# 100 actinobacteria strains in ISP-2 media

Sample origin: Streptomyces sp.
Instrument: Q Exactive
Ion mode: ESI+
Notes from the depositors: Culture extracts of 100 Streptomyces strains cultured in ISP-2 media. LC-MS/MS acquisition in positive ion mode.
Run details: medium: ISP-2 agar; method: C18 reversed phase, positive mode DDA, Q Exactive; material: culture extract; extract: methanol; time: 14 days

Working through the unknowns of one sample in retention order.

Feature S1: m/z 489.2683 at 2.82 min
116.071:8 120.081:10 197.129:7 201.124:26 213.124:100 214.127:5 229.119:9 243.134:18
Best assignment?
Ion formula probably C25H37N4O6+. This scan alone may not settle the call. Estimated probability 0.65.
Ranked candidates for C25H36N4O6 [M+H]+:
  18% CC(C)CC(N)C(=O)N1CCCC1C(=O)NC(Cc1ccc(O)cc1)C(=O)N1CCCC1C(=O)O
  3% CCC(C)C(N)C(=O)N1CCCC1C(=O)NC(Cc1ccc(O)cc1)C(=O)N1CCCC1C(=O)O (in silico)
  79% none of these

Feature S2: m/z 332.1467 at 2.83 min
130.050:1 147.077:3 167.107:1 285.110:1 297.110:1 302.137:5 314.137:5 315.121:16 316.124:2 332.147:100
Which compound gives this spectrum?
Losses from the precursor: NH3 to 315.121, H2O to 314.137, CH2O to 302.137. Fragments: 315.121 C16H20NaO5+, 302.137 C15H21NNaO4+. Likely formula C16H23NO5 ([M+Na]+, ion C16H23NNaO5+). Estimated probability 0.74.

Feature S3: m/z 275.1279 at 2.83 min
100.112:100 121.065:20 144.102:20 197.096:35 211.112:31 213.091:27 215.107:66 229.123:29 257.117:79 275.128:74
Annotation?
Losses from the precursor: H2O to 257.117, CH2O2 to 229.123, C2H4O2 to 215.107, CH2O2 + H2O to 211.112. Assigned ions: 257.117 C16H17O3+, 215.107 C14H15O2+, 197.096 C14H13O+. Likely formula C16H18O4 ([M+H]+, ion C16H19O4+). Estimated probability 0.71.

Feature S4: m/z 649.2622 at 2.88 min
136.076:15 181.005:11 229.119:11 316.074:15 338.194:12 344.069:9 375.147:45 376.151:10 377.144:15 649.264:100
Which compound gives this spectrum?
By mass alone: 136.076 C8H10NO+. Often a marker: 136.076 (tyrosine immonium); isomers are possible.

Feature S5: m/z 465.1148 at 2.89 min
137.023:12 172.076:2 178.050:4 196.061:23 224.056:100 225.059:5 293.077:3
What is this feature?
Fragment formulas: 224.056 C10H10NO5+, 196.061 C9H10NO4+. [M+H]+ of C20H20N2O11; best candidate, uncertain: 2,3-dihydroxy-N-benzoylserine dimer, O=C(NC(COC(=O)C(CO)NC(=O)c1cccc(O)c1O)C(=O)O)c1cccc(O)c1O. Estimated probability 0.57.
Ranked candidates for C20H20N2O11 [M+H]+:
  57% 2,3-dihydroxy-N-benzoylserine dimer, O=C(NC(COC(=O)C(CO)NC(=O)c1cccc(O)c1O)C(=O)O)c1cccc(O)c1O
  43% none of these

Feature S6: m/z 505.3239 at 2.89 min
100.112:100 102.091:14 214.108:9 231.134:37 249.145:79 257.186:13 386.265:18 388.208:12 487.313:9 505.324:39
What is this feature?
By mass alone: 102.091 C5H12NO+, 100.112 C6H14N+. Candidate ion formulas, none certain: C23H45N4O8+, score 0.10.

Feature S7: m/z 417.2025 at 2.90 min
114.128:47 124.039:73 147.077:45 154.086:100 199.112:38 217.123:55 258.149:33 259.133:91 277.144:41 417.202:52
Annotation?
Candidate ion formulas, none certain: C22H29N2O6+, score 0.56. Top candidate: [M+H]+ of C22H28N2O6. Under C22H29N2O6+: peaks explained: 259.133 C16H19O3+, 217.123 C14H17O2+, 154.086 C8H12NO2+, 124.039 C6H6NO2+.

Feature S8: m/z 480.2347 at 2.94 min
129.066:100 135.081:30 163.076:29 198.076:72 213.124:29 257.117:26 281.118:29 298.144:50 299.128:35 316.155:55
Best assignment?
By mass alone: 135.081 C9H11O+, 129.066 C5H9N2O2+. Candidate ion formulas, none certain: C23H34N3O8+, score 0.09.

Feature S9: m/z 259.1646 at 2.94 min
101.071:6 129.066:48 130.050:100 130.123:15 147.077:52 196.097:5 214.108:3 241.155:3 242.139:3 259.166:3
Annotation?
Losses from the precursor: C5H7NO3 to 130.123. Fragments: 196.097 C10H14NO3+, 147.077 C5H11N2O3+, 130.123 C7H16NO+, 130.050 C5H8NO3+, 129.066 C5H9N2O2+, 101.071 C4H9N2O+. Tentatively 4-methylhexanoylglutamine, CCC(C)CCC(=O)NC(CCC(N)=O)C(=O)O or a related isomer (C12H22N2O4, [M+H]+). Estimated probability 0.52.
Ranked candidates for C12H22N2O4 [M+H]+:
  30% Gln-C7:0, CCCCCCC(=O)NC(CCC(N)=O)C(=O)O
  14% 4-methylhexanoylglutamine, CCC(C)CCC(=O)NC(CCC(N)=O)C(=O)O
  4% CC(C)CCCC(=O)NC(CCC(N)=O)C(=O)O (in silico)
  52% none of these

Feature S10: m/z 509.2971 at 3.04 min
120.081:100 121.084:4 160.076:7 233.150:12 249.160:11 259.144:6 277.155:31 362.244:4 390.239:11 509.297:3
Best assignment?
Ion formula probably C25H41N4O7+. This ion alone may not settle the call. Estimated probability 0.66.

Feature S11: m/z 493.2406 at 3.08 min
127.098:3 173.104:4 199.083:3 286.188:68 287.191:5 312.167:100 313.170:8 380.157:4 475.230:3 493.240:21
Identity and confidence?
No annotation.

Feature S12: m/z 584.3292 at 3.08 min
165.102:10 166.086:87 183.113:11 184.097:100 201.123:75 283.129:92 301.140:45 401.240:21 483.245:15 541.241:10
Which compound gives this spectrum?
Main product ions: 401.240 C18H33N4O6+, 301.140 C13H21N2O6+, 283.129 C13H19N2O5+, 201.123 C9H17N2O3+, 184.097 C9H14NO3+, 166.086 C9H12NO2+. Likely formula C27H45N5O9 ([M+H]+, ion C27H46N5O9+). Estimated probability 0.77.

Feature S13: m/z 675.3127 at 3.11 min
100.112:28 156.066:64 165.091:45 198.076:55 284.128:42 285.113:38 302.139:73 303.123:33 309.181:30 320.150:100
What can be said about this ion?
Ion formula probably C34H47N2O12+. This ion alone may not settle the call. Estimated probability 0.72.

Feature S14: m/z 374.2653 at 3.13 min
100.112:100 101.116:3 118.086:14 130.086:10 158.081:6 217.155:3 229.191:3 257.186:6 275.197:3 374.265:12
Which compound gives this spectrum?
Candidate ion formulas, none certain: C18H36N3O5+, score 0.69. Top candidate: [M+H]+ of C18H35N3O5. Under C18H36N3O5+: fragment formulas: 257.186 C13H25N2O3+, 130.086 C6H12NO2+, 118.086 C5H12NO2+, 100.112 C6H14N+.

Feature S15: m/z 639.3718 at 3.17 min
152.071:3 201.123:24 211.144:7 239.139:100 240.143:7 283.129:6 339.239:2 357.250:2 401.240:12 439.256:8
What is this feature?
Ion formula probably C30H51N6O9+. This scan alone may not settle the call. Estimated probability 0.85.
